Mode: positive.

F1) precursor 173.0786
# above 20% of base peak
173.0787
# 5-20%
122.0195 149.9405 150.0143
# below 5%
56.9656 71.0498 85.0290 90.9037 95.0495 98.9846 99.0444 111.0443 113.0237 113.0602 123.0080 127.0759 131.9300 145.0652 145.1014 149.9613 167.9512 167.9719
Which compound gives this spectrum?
Best ion formula, uncertain: C6H14NaO4+. This spectrum alone may not be enough to confirm it. Eluted at 64 s.

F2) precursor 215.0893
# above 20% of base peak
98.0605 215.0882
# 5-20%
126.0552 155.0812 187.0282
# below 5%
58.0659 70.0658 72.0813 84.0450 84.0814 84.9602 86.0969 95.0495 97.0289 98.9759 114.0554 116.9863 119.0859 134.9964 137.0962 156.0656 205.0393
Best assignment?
Best ion formula, uncertain: C8H16NaO5+. This spectrum alone may not be enough to confirm it. Eluted at 68 s.

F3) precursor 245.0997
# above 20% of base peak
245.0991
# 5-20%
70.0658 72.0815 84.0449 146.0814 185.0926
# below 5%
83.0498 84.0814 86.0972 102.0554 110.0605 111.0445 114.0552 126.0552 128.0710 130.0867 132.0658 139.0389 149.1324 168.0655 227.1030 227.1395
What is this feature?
Small ions: 128.0710 C6H10NO2+, 126.0552 C6H8NO2+, 114.0552 C5H8NO2+, 110.0605 C6H8NO+, 102.0554 C4H8NO2+, 86.0972 C5H12N+, 84.0814 C5H10N+, 84.0449 C4H6NO+, 83.0498 C5H7O+, 72.0815 C4H10N+, 70.0658 C4H8N+. Often a marker: 86.0972 (leucine or isoleucine immonium), 84.0814 (lysine or pipecolate immonium), 84.0449 (glutamate or glutamine fragment); isomers are possible. Eluted at 78 s.

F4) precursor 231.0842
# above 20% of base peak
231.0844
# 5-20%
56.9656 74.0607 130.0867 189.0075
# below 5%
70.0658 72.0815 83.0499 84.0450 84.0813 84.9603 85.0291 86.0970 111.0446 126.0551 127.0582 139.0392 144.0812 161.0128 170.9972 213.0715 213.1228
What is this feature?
Small ions: 126.0551 C6H8NO2+, 84.0813 C5H10N+, 84.0450 C4H6NO+, 74.0607 C3H8NO+, 72.0815 C4H10N+, 70.0658 C4H8N+. Often a marker: 84.0813 (lysine or pipecolate immonium), 84.0450 (glutamate or glutamine fragment), 70.0658 (proline immonium); isomers are possible. Eluted at 82 s.

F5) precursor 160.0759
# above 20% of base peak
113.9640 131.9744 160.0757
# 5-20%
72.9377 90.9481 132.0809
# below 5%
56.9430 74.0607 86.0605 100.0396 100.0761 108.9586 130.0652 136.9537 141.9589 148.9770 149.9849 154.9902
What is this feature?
Best ion formula, uncertain: C10H10NO+. This spectrum alone may not be enough to confirm it. Eluted at 87 s.

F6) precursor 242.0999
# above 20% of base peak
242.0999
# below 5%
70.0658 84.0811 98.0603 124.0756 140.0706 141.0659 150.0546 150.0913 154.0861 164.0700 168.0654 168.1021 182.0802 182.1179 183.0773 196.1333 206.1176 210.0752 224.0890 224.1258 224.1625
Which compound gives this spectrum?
Best ion formula, uncertain: C9H17NNaO5+. Eluted at 91 s.
Peak formulas, by exact mass: 70.0658 C4H8N+; 84.0811 C5H10N+; 98.0603 C5H8NO+; 124.0756 C7H10NO+; 140.0706 C7H10NO2+; 150.0546 C8H8NO2+ loss of CH9NaO3; 150.0913 C9H12NO+ loss of H5NaO4; 154.0861 C8H12NO2+ loss of CH5NaO3; 168.0654 C8H10NO3+ loss of CH7NaO2; 168.1021 C9H14NO2+ loss of H3NaO3; 182.0802 C7H13NNaO3+ loss of C2H4O2; 210.0752 C8H13NNaO4+ loss of CH4O; 242.0999 precursor

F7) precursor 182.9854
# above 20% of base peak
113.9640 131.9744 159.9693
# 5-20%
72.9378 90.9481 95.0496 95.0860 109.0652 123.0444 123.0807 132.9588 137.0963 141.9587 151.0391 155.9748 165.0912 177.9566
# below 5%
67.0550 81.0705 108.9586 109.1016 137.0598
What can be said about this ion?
Probably not a sample metabolite as such: iron adduct ion, FeC5H7N2O2+. This scan alone may not settle the call. Eluted at 92 s.

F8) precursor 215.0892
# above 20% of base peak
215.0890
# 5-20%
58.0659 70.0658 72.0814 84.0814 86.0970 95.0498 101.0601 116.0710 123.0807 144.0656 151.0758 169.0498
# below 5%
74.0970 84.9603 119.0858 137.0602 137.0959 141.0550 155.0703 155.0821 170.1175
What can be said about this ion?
Small ions: 169.0498 C8H9O4+, 155.0821 C7H11N2O2+, 144.0656 C6H10NO3+, 141.0550 C7H9O3+, 101.0601 C5H9O2+, 84.0814 C5H10N+, 72.0814 C4H10N+, 70.0658 C4H8N+. Often a marker: 84.0814 (lysine or pipecolate immonium), 70.0658 (proline immonium); isomers are possible. Eluted at 93 s.

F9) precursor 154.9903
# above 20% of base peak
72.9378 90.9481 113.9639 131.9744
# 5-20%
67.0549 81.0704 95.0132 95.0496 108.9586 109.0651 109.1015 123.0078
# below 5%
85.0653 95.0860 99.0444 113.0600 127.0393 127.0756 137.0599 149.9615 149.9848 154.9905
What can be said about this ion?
Reads as inorganic or metal-containing ion. Eluted at 93 s.

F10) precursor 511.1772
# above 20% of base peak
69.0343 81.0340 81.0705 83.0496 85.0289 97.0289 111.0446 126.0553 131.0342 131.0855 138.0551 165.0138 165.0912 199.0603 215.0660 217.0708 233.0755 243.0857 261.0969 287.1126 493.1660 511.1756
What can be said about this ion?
Small ions: 138.0551 C7H8NO2+, 131.0855 C10H11+, 131.0342 C5H7O4+, 126.0553 C6H8NO2+, 111.0446 C6H7O2+, 97.0289 C5H5O2+, 85.0289 C4H5O2+, 83.0496 C5H7O+, 81.0705 C6H9+, 81.0340 C5H5O+. Eluted at 103 s.

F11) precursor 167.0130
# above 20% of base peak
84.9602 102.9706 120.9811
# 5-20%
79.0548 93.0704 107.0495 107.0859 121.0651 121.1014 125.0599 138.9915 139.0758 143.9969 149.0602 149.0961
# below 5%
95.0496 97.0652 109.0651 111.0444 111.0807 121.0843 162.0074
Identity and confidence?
Probably not a sample metabolite as such: calcium adduct ion, CaC5H7N2O2+. Eluted at 103 s.

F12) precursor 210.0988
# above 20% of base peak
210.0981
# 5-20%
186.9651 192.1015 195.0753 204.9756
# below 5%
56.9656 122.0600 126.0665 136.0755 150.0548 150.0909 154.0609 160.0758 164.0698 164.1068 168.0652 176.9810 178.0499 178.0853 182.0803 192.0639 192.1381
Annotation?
C8H12N5O2+; most likely C8H11N5O2 as [M+H]+. No structure assigned. Eluted at 105 s.

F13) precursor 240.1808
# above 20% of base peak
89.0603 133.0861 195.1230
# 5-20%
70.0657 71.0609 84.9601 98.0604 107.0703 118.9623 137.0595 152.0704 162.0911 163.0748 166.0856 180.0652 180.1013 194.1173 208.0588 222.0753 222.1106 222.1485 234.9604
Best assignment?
Composition C10H26NO5+; not identified further. This scan alone may not settle the call. Eluted at 111 s.

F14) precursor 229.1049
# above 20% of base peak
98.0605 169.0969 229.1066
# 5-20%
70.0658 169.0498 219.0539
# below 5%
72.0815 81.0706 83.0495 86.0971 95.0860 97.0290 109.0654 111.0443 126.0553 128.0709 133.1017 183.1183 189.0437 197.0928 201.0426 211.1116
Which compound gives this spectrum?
Small ions: 169.0498 C8H9O4+, 98.0605 C5H8NO+, 70.0658 C4H8N+. Eluted at 113 s.

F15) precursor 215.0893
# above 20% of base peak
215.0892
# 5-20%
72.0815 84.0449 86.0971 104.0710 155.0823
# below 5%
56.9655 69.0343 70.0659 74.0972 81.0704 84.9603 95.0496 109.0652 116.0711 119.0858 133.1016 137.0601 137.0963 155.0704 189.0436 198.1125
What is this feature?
Small ions: 155.0823 C7H11N2O2+, 104.0710 C4H10NO2+, 84.0449 C4H6NO+, 72.0815 C4H10N+. Often a marker: 84.0449 (glutamate or glutamine fragment); isomers are possible. Eluted at 117 s.

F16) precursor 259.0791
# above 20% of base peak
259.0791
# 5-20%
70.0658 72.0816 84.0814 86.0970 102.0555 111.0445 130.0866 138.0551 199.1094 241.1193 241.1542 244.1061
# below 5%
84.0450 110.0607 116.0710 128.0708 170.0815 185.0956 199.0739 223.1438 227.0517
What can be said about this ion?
Small ions: 138.0551 C7H8NO2+, 128.0708 C6H10NO2+, 116.0710 C5H10NO2+, 110.0607 C6H8NO+, 102.0555 C4H8NO2+, 84.0814 C5H10N+, 84.0450 C4H6NO+, 70.0658 C4H8N+. Often a marker: 84.0814 (lysine or pipecolate immonium), 84.0450 (glutamate or glutamine fragment), 70.0658 (proline immonium); isomers are possible. Eluted at 119 s.

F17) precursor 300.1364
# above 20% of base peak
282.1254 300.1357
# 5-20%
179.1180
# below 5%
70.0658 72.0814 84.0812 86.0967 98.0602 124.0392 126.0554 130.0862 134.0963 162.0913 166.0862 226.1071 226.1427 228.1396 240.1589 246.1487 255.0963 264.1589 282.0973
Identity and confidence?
Mass differences fit H2O to 282.1254. Small ions: 130.0862 C6H12NO2+, 126.0554 C6H8NO2+, 124.0392 C6H6NO2+, 98.0602 C5H8NO+, 86.0967 C5H12N+, 84.0812 C5H10N+, 72.0814 C4H10N+, 70.0658 C4H8N+. Eluted at 120 s.

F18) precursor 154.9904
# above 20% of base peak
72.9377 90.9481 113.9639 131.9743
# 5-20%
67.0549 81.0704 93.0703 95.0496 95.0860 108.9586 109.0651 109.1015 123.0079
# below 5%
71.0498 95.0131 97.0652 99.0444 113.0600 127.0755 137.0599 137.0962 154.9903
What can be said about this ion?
Reads as inorganic or metal-containing ion. Eluted at 123 s.

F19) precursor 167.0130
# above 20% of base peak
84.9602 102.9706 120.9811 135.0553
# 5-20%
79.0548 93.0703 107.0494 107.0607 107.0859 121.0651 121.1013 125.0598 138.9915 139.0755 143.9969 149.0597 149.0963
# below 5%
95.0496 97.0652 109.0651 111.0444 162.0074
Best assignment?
Probably not a sample metabolite as such: calcium adduct ion, CaC5H7N2O2+. Eluted at 124 s.

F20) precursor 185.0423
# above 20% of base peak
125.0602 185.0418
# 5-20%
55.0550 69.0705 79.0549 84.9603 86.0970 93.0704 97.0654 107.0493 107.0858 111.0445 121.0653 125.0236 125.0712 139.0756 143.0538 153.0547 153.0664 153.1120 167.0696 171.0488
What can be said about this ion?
No confident match or formula. Eluted at 127 s.

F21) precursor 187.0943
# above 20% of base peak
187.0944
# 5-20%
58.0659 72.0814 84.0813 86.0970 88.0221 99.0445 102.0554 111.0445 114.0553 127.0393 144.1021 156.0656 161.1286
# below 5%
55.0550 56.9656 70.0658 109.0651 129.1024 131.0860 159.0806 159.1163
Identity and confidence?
Small ions: 156.0656 C7H10NO3+, 129.1024 C6H13N2O+, 127.0393 C6H7O3+, 114.0553 C5H8NO2+, 111.0445 C6H7O2+, 84.0813 C5H10N+, 70.0658 C4H8N+. Often a marker: 84.0813 (lysine or pipecolate immonium), 70.0658 (proline immonium); isomers are possible. Eluted at 131 s.

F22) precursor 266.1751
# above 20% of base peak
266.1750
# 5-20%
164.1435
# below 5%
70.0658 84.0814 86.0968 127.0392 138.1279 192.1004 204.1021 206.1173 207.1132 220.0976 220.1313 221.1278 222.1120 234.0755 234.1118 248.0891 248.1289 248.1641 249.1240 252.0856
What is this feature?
Composition C15H24NO3+; not identified further. This scan alone may not settle the call. Eluted at 140 s.

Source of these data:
Source given for the study: dissolved organic matter
Instrument: Q Exactive Plus
Preparation in this study: Solid-phase extraction (PPL) of DOM; LC-MS/MS on Q Exactive Plus, positive mode, MS2 acquisition.
Study design: An interlaboratory study of dissolved organic matter (DOM) analysed by LC-MS/MS. Sample types appear to include a DOM extract (A), dilutions or mixtures with M (A5M, A15M, A45M), M alone, and a solid-phase extraction blank. Triplicate injections per sample.
Material: dissolved organic matter, PPL extract
Data set: NIOZ data for DOM interlaboratory study
Repository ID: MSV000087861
